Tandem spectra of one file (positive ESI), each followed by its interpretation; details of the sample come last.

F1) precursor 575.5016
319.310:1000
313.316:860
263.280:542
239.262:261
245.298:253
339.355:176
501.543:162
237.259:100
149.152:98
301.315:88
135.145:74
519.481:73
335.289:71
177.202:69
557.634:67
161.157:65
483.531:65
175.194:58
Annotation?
Best ion formula, uncertain: C37H67O4+. A better scan would help confirm this. Retention time: 22.4 min.

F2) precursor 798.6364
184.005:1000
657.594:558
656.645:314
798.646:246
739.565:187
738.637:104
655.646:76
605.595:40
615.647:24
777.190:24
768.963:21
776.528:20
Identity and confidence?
Best ion formula, uncertain: C46H89NO7P+. A better scan would help confirm this. Retention time: 22.5 min.

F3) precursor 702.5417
364.275:1000
339.289:229 C21H39O3+
684.565:162
390.287:79
392.287:30
What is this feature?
Likely formula C39H76NO7P ([M+H]+, ion C39H77NO7P+). Retention time: 21.8 min.

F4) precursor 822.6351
184.100:1000
762.639:291
763.632:177 C47H88O5P+ (CHNO2 lost)
681.740:159
793.790:30
793.126:28
761.635:25
Identity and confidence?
Best ion formula, uncertain: C48H89NO7P+. A better scan would help confirm this. Retention time: 22.3 min.

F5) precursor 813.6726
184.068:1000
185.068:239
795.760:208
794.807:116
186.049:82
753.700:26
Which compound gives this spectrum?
Best ion formula, uncertain: C47H92N2O6P+. What was isolated is the M+2 isotope of that ion. Retention time: 22.4 min.

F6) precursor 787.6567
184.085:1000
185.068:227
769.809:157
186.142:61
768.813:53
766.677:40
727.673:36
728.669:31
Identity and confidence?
Tentatively the lipid SM 40:2;O2 (C45H89N2O6P, [M+H]+). What was isolated is the M+2 isotope of that ion. Retention time: 22.0 min.

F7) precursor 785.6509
184.088:1000
767.760:177
725.633:136 C43H86N2O4P+ (C2H4O2 lost)
726.632:76
Which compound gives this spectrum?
Likely the lipid SM 40:2;O2 (C45H89N2O6P, [M+H]+). Retention time: 22.0 min.

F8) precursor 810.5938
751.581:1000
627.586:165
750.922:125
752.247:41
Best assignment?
Best ion formula, uncertain: C44H86NNaO8P+. A better scan would help confirm this. Retention time: 22.0 min.

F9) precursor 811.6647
184.076:1000 C12H10NO+
751.603:422
752.587:252
793.736:223
627.610:48
628.593:33
Best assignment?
Likely the lipid SM 42:3;O2 (C47H91N2O6P, [M+H]+). A better scan would help confirm this. Retention time: 22.2 min.

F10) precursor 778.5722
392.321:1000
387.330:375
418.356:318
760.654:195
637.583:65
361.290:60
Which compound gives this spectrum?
Best ion formula, uncertain: C45H81NO7P+. A better scan would help confirm this. Retention time: 22.0 min.

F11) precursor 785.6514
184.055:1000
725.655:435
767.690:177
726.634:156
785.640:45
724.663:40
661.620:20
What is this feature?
Best ion formula, uncertain: C45H90N2O6P+. Some main peaks are unassigned, so the spectrum may be mixed. Retention time: 22.5 min.

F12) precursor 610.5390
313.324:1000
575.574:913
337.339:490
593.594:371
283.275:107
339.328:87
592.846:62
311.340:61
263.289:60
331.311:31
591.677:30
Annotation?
Ion formula C37H72NO5+; adduct and structure open. A better scan would help confirm this. Some main peaks are unassigned, so the spectrum may be mixed. Retention time: 22.4 min.

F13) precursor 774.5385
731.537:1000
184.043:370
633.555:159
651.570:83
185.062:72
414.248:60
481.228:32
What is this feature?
Best ion formula, uncertain: C43H78NNaO7P+. A better scan would help confirm this. Retention time: 22.0 min.

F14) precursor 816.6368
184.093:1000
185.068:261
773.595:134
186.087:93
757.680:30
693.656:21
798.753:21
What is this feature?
Best ion formula, uncertain: C46H89NO8P+. What was isolated is the M+2 isotope of that ion. Retention time: 22.4 min.

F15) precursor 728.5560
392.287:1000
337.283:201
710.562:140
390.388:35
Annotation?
Best ion formula, uncertain: C41H79NO7P+. A better scan would help confirm this. Retention time: 22.1 min.

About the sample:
Organism or sample type: Homo sapiens
Instrument: LTQ Velos ETD
Method: LC-MS/MS lipidomics positive mode
Clinical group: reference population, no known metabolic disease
Material: blood plasma
Dataset: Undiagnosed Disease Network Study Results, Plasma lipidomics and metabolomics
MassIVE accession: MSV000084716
